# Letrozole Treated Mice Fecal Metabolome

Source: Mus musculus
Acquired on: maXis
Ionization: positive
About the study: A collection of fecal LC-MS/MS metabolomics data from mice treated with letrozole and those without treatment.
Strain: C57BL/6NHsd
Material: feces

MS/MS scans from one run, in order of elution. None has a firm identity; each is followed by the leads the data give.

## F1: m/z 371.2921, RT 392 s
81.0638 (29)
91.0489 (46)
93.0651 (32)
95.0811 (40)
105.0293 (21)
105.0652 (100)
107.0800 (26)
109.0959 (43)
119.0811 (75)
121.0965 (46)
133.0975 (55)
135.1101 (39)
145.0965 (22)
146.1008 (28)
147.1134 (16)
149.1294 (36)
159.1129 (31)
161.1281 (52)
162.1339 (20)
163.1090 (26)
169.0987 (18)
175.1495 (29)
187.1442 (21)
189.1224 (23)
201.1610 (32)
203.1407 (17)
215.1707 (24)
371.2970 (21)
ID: The ion is C25H39O2+. Some main peaks are unassigned, so the spectrum may be mixed.

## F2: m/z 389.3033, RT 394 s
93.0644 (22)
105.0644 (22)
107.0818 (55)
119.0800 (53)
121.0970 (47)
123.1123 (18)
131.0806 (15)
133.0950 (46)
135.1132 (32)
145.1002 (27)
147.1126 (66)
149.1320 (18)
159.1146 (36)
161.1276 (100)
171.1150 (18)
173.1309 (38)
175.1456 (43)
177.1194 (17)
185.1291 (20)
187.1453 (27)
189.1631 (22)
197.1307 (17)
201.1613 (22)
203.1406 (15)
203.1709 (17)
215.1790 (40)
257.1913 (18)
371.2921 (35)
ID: The ion is C25H41O3+. Some main peaks are unassigned, so the spectrum may be mixed.

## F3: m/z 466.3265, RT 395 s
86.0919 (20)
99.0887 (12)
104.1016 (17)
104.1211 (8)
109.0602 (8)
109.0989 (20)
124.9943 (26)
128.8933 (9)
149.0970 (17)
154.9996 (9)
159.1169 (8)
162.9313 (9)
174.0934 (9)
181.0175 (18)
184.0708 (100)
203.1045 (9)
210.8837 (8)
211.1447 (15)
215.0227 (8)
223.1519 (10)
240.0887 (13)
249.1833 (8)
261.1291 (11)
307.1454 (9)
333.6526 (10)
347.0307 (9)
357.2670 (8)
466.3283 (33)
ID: Best ion formula, uncertain: C23H49NO6P+. Likely class: Glycerophospholipids. (p = 0.68).
Fragment ions: 466.3283 = C23H49NO6P+ (precursor) | 249.1833 = C16H25O2+ | 240.0887 = C12H17O3P+• | 203.1045 = C13H15O2+ | 184.0708 = C5H15NO4P+ | 109.0989 = C8H13+

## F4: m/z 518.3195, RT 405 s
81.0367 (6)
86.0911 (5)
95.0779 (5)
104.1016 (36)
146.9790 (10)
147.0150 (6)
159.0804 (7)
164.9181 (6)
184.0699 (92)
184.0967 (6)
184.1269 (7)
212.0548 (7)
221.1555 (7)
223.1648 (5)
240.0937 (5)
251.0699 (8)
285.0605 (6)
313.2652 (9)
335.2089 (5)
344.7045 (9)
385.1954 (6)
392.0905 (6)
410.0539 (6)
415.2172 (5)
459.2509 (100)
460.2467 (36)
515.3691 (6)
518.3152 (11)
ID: The ion is C24H50NNaO7P+.

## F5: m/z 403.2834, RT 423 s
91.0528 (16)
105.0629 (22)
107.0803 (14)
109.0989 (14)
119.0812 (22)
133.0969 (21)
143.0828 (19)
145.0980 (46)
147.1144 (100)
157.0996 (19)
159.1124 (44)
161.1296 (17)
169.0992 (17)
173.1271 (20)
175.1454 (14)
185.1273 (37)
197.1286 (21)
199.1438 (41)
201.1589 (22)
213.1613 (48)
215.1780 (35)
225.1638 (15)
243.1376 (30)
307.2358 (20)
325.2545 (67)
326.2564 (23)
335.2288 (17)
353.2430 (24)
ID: Best ion formula, uncertain: C25H39O4+. This scan alone may not settle the call.

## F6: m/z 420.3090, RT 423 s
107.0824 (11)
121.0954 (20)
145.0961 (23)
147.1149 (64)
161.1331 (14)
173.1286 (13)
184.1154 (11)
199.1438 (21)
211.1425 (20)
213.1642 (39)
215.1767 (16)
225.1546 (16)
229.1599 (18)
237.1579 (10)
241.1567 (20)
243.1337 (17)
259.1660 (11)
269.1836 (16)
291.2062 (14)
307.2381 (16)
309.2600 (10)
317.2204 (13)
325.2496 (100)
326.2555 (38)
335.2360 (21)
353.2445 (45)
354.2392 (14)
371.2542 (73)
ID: C25H42NO4+; most likely C25H38O4 as [M+NH4]+. No structure assigned. Likely class: Steroids and steroid derivatives. (p = 0.80).
Fragment ions: 371.2542 = C24H35O3+ (CH7NO lost) | 354.2392 = C23H32NO2+ (C2H10O2 lost) | 353.2445 = C24H33O2+ (CH9NO2 lost) | 325.2496 = C23H33O+ (C2H9NO3 lost) | 307.2381 = C23H31+ (C2H11NO4 lost) | 291.2062 = C22H27+ (C3H15NO4 lost) | 259.1660 = C17H23O2+ (C8H19NO2 lost) | 215.1767 = C16H23+ | 147.1149 = C11H15+
Candidates for C25H38O4 [M+NH4]+, with the chance of each: 0.19 5beta-Cholanic acid 3,7-dione methyl ester, COC(=O)CCC(C)C1CCC2C3C(=O)CC4CC(=O)CCC4(C)C3CCC12C | 0.15 COC(=O)CCC(C)C1CCC2C3CCC4CC(=O)CCC4(C)C3CC(=O)C12C | 0.06 COC(=O)CCC(C)C1CCC2C3CCC4CC(O)CCC4(C)C3=CC(=O)C12C | 0.06 Methyl 3,6-dioxo-5beta-cholan-24-oate, COC(=O)CCC(C)C1CCC2C3CC(=O)C4CC(=O)CCC4(C)C3CCC12C | 0.05 COC(=O)CCC(C)C1CCC2C3C(=O)CC4CCCCC4(C)C3CC(=O)C12C | 0.49 none of these

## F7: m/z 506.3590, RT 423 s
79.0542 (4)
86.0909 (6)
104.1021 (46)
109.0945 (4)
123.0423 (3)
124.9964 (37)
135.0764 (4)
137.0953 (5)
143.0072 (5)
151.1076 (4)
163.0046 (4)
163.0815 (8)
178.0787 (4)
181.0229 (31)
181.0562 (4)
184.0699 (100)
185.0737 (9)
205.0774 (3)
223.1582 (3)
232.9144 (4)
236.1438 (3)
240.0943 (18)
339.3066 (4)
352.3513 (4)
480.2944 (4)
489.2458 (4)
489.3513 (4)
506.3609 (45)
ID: The ion is C26H53NO6P+. This scan alone may not settle the call. Some main peaks are unassigned, so the spectrum may be mixed.

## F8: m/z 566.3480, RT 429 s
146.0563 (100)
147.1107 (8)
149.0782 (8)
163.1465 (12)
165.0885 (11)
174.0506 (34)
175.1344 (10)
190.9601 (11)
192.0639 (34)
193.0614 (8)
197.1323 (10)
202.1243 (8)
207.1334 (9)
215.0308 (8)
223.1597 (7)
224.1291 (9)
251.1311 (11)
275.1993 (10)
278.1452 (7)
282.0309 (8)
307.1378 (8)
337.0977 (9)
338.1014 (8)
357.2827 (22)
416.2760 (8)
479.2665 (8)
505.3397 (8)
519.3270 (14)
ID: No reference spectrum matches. No confident formula. Low-mass fragments fit 163.1465 C12H19+, 147.1107 C6H15N2O2+.

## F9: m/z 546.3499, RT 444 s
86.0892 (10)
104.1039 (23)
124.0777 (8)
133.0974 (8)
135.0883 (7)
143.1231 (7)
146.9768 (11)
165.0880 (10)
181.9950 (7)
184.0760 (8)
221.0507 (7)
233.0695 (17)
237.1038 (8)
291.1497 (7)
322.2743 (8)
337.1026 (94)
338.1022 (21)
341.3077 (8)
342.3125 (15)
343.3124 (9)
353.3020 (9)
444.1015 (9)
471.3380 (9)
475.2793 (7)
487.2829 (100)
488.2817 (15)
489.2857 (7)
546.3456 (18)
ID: Best ion formula, uncertain: C26H54NNaO7P+.

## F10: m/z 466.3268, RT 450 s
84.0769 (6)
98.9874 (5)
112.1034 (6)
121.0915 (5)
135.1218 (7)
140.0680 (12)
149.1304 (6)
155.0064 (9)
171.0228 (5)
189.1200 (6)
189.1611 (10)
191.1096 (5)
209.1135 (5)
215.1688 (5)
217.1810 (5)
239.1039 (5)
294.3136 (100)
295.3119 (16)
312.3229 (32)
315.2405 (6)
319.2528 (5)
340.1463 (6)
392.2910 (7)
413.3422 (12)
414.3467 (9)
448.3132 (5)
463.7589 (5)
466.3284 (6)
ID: Likely the lipid LPE O-18:1 (C23H48NO6P, [M+H]+). (p = 0.74).
Fragment ions: 466.3284 = C23H49NO6P+ (precursor) | 448.3132 = C23H47NO5P+ (H2O lost) | 312.3229 = C20H42NO+ (C3H7O5P lost) | 294.3136 = C20H40N+ (C3H9O6P lost) | 209.1135 = C12H17O3+ | 189.1611 = C14H21+ | 149.1304 = C11H17+ | 140.0680 = C7H10NO2+

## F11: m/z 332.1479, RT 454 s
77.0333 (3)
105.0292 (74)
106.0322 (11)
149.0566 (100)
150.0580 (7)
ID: The ion is C18H22NO5+. Another ion of the same compound would help confirm this. Some main peaks are unassigned, so the spectrum may be mixed.

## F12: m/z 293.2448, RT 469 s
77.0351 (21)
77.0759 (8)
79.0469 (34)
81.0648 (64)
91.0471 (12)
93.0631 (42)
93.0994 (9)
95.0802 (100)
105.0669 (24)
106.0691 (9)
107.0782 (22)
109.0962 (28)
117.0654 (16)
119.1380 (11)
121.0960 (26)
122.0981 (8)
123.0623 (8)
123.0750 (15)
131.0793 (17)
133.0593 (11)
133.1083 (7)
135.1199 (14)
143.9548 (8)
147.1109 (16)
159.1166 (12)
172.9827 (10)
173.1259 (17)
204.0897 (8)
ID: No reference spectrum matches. No confident formula.

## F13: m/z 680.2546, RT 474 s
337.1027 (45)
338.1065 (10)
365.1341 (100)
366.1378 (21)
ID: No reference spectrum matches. Formula candidates: C32H42NO15+, score 0.22.

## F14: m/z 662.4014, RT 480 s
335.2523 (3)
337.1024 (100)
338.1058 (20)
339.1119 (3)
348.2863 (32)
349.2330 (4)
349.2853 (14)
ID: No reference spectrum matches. Formula candidates: C33H61NO10P+, score 0.10.

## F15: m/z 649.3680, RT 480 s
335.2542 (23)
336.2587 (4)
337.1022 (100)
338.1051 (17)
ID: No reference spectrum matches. Formula candidates: C37H54NaO8+, score 0.08.

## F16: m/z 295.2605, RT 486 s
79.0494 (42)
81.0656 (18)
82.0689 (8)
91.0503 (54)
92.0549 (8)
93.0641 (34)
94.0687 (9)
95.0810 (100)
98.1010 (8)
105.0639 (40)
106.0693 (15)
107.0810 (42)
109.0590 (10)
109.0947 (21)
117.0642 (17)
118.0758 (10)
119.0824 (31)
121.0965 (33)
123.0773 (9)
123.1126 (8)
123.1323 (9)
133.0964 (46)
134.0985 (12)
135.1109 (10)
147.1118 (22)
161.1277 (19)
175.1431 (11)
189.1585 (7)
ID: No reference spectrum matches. No confident formula.

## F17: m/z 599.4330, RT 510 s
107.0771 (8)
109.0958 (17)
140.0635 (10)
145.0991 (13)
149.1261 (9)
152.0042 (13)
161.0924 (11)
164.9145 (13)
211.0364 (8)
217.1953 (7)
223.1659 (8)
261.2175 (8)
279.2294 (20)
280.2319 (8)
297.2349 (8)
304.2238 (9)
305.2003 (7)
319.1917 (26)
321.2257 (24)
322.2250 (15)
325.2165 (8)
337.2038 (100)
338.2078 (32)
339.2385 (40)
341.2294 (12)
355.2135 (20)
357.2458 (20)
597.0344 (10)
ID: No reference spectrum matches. No confident formula. Low-mass fragments fit 149.1261 C6H17N2O2+, 145.0991 C11H13+.

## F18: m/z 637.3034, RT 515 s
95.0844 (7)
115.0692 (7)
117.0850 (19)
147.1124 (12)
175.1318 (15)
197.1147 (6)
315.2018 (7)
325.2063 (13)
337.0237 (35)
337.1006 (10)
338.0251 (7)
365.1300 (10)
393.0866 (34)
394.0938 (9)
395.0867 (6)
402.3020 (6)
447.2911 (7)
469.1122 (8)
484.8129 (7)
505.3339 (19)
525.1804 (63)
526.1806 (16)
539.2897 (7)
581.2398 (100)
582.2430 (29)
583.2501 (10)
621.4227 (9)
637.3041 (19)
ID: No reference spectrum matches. No confident formula. Low-mass fragments fit 95.0844 C7H11+.

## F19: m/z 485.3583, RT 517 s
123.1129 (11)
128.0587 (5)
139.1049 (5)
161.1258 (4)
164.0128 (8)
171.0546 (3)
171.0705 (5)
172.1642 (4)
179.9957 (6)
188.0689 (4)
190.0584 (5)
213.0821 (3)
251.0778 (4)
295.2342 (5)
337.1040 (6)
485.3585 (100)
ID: Best ion formula, uncertain: C29H50NaO4+. Another ion of the same compound would help confirm this.
